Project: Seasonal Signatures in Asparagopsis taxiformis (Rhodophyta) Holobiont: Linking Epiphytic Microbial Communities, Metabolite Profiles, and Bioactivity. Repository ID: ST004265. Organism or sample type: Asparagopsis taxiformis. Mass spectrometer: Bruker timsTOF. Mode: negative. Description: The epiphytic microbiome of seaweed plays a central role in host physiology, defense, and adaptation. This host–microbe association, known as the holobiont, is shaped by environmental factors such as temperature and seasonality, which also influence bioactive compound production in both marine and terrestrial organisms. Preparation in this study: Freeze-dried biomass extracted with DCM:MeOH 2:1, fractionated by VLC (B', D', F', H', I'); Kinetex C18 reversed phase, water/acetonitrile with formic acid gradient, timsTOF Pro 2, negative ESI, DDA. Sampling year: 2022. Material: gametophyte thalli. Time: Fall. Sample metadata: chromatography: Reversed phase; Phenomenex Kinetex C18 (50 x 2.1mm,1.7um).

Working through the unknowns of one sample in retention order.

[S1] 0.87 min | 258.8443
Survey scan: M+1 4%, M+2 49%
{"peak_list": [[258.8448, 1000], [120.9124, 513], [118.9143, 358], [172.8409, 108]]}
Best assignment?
Likely inorganic or metal-containing ion. This scan alone may not settle the call. Confidence 0.78.

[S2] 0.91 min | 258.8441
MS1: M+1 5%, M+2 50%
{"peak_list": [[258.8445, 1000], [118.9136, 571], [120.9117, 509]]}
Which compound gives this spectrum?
Likely inorganic or metal-containing ion. This scan alone may not settle the call. Confidence 0.78.

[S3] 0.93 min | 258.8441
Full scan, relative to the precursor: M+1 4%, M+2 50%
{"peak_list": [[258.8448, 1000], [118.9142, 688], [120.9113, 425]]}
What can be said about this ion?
Likely inorganic or metal-containing ion. This scan alone may not settle the call. Confidence 0.78.

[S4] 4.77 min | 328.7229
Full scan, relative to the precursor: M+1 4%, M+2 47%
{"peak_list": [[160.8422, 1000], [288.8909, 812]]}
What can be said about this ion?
Likely inorganic or metal-containing ion. This scan alone may not settle the call. Confidence 0.78.

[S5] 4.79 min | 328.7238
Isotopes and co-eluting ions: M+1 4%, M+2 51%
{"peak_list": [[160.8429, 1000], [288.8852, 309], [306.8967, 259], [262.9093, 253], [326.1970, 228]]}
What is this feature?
Likely inorganic or metal-containing ion. This scan alone may not settle the call. Confidence 0.78.

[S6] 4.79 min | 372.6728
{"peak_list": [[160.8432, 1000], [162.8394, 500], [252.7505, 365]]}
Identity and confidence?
Likely inorganic or metal-containing ion. This scan alone may not settle the call. Confidence 0.78.

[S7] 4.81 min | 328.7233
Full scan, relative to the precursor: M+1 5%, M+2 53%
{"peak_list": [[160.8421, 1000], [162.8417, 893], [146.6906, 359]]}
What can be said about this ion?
Likely inorganic or metal-containing ion. This scan alone may not settle the call. Confidence 0.78.

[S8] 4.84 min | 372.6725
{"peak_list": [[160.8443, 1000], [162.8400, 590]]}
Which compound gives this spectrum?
Likely inorganic or metal-containing ion. This scan alone may not settle the call. Confidence 0.78.

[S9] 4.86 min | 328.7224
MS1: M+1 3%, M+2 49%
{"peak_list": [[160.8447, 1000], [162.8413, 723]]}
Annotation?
Likely inorganic or metal-containing ion. This scan alone may not settle the call. Confidence 0.78.

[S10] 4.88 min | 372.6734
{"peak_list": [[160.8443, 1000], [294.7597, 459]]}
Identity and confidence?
Likely inorganic or metal-containing ion. This scan alone may not settle the call. Confidence 0.78.

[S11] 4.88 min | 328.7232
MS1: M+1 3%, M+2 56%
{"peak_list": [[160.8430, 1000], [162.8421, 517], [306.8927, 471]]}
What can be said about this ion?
Likely inorganic or metal-containing ion. Confidence 0.80.

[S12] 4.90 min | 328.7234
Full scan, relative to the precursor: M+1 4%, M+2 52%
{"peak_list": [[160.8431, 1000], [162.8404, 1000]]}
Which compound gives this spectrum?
Likely inorganic or metal-containing ion. This scan alone may not settle the call. Confidence 0.78.

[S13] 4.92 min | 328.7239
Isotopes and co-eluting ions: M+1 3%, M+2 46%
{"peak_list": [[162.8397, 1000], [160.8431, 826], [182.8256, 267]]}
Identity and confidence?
Likely inorganic or metal-containing ion. This scan alone may not settle the call. Confidence 0.78.

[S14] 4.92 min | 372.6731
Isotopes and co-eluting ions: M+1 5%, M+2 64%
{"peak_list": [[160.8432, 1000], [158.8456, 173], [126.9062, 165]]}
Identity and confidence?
Likely inorganic or metal-containing ion. This scan alone may not settle the call. Confidence 0.78.

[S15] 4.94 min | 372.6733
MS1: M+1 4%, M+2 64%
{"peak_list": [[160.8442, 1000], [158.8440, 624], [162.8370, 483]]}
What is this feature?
Likely inorganic or metal-containing ion. This scan alone may not settle the call. Confidence 0.78.

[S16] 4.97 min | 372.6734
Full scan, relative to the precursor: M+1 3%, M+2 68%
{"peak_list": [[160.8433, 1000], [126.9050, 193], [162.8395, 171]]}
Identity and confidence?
Likely inorganic or metal-containing ion. This scan alone may not settle the call. Confidence 0.78.

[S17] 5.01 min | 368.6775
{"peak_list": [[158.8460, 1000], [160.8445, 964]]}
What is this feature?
Likely inorganic or metal-containing ion. This scan alone may not settle the call. Confidence 0.78.

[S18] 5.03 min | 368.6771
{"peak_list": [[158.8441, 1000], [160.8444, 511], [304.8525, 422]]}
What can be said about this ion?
Likely inorganic or metal-containing ion. This scan alone may not settle the call. Confidence 0.78.

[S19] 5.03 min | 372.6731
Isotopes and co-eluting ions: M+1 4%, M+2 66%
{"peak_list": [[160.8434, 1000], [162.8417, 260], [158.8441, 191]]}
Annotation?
Likely inorganic or metal-containing ion. This scan alone may not settle the call. Confidence 0.78.

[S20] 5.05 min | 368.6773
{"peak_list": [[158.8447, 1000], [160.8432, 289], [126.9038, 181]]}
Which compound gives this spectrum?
Likely inorganic or metal-containing ion. This scan alone may not settle the call. Confidence 0.78.

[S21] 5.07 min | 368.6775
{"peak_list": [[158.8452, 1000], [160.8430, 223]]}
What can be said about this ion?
Likely inorganic or metal-containing ion. This scan alone may not settle the call. Confidence 0.78.

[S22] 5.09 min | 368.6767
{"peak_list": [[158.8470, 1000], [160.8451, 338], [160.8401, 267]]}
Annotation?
Likely inorganic or metal-containing ion. This scan alone may not settle the call. Confidence 0.78.

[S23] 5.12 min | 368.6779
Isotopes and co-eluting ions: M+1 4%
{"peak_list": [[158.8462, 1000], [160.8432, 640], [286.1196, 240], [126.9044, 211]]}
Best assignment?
Likely inorganic or metal-containing ion. This scan alone may not settle the call. Confidence 0.78.

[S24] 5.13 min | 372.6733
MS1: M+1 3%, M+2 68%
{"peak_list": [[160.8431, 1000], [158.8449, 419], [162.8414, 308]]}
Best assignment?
Likely inorganic or metal-containing ion. This scan alone may not settle the call. Confidence 0.78.

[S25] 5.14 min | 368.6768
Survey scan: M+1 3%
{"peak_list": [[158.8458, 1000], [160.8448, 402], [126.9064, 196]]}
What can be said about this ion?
Likely inorganic or metal-containing ion. This scan alone may not settle the call. Confidence 0.78.

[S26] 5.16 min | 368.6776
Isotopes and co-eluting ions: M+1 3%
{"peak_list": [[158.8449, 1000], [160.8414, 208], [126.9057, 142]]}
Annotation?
Likely inorganic or metal-containing ion. This scan alone may not settle the call. Confidence 0.78.

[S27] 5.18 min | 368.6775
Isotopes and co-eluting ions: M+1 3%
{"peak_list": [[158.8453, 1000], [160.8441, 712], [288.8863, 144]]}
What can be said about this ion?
Likely inorganic or metal-containing ion. This scan alone may not settle the call. Confidence 0.78.

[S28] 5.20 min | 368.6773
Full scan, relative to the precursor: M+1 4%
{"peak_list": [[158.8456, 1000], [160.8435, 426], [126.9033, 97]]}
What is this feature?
Likely inorganic or metal-containing ion. This scan alone may not settle the call. Confidence 0.78.

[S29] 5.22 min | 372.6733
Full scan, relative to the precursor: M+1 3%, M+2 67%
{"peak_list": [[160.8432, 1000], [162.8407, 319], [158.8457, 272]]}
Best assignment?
Likely inorganic or metal-containing ion. This scan alone may not settle the call. Confidence 0.78.
